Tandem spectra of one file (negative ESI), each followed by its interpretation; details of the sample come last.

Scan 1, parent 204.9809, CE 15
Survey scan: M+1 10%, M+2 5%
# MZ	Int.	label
81.0333	27.7	C5H5O-
89.1023	6.4
97.0296	8.5	C5H5O2-
121.0539	4.7
125.0242	100.0	C6H5O3- loss of SO3
192.9832	12.6
What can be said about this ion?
C6H5O6S-; most likely C6H6O6S as [M-H]-. No structure assigned. Confidence 0.87. It comes off at 1.4 min.
Chance of each structure for C6H6O6S [M-H]-: 3-Hydroxy-2-methyl-4-pyrone sulfate, Cc1occc(=O)c1OS(=O)(=O)O (0.27); something else (0.73)

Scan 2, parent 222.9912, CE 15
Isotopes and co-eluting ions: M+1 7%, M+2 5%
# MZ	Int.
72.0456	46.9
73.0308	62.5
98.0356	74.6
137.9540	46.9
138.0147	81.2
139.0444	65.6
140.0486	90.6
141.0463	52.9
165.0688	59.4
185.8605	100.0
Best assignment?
Best ion formula, uncertain: C6H7O7S-. This ion alone may not settle the call. Much of the strong signal is not assigned to this ion. It comes off at 1.4 min.

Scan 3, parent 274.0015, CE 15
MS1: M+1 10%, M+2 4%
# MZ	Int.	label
93.0347	7.7	C6H5O-
122.0616	3.2
134.0247	3.1
144.0453	2.3
148.0400	7.5	C8H6NO2-
150.0551	100.0	C8H8NO2-
151.0601	9.2
157.0783	6.0
176.0343	2.4
194.0450	42.1	C9H8NO4- loss of SO3
195.0491	3.1
215.9958	4.3	C7H6NO5S- loss of C2H2O2
274.0006	13.7	C9H8NO7S- precursor
Best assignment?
Likely 4-Hydroxyhippuric acid sulfate, O=C(O)CNC(=O)c1cccc(OS(=O)(=O)O)c1 or a close isomer (C9H9NO7S, [M-H]-). Likely class: Carboxylic acids and derivatives. Confidence 0.76. It comes off at 1.7 min.
Chance of each structure for C9H9NO7S [M-H]-: 4-Hydroxyhippuric acid sulfate, O=C(O)CNC(=O)c1cccc(OS(=O)(=O)O)c1 (0.44); something else (0.56)

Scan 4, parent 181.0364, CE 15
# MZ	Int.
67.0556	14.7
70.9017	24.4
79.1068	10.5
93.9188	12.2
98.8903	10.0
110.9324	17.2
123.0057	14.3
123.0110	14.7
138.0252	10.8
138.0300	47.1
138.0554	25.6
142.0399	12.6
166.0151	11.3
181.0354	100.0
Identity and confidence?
Best ion formula, uncertain: C6H5N4O3-. Much of the strong signal is not assigned to this ion. It comes off at 1.7 min.

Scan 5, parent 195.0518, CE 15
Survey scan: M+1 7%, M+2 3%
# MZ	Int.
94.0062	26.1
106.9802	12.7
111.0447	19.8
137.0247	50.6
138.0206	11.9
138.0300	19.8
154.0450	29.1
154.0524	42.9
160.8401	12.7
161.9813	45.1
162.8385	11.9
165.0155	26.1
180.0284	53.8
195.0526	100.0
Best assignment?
C7H7N4O3-; most likely C7H8N4O3 as [M-H]-. No structure assigned. It comes off at 1.8 min.

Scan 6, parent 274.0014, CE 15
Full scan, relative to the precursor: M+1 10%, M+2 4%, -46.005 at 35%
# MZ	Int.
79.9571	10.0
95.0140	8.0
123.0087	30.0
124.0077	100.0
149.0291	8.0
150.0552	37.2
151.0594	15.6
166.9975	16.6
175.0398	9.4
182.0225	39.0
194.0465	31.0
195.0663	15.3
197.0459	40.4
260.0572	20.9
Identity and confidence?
The ion is C9H8NO7S-. It comes off at 2.0 min.

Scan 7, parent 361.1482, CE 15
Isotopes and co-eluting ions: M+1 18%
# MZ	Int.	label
72.9920	2.0	C2HO3-
85.0291	14.9	C4H5O2-
86.0330	2.1
87.0088	4.7	C3H3O3-
108.0212	2.1
113.0244	15.1	C5H5O3-
165.0531	2.3
166.0295	2.8
185.1167	2.0	C10H17O3-
187.0349	3.1
210.9549	2.0
301.1257	2.3
314.0775	2.2
361.1492	100.0	C16H25O9- precursor
Best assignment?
Best ion formula, uncertain: C16H25O9-. Confidence 0.58. It comes off at 2.4 min.

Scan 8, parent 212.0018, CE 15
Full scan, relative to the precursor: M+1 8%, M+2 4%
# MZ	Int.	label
79.9575	14.5
80.9617	8.4
80.9649	14.7	HO3S-
83.0513	6.0
92.0501	11.5	C6H6N-
105.0535	6.8
115.0767	15.0
132.0452	100.0	C8H6NO- loss of SO3
134.0408	7.9
136.0480	12.1
152.0770	15.5
155.0716	25.5
165.9058	6.0
212.0048	12.4
Which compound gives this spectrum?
[M-H]- of C8H7NO4S; best candidate, uncertain: Indoxyl sulfate, O=S(=O)(O)Oc1c[nH]c2ccccc12. Likely class: Organic sulfuric acids and derivatives. Confidence 0.57. It comes off at 2.6 min.
Chance of each structure for C8H7NO4S [M-H]-: Indoxyl sulfate, O=S(=O)(O)Oc1c[nH]c2ccccc12 (0.57); something else (0.43)

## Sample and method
Acquired on: Waters SYNAPT G2-S
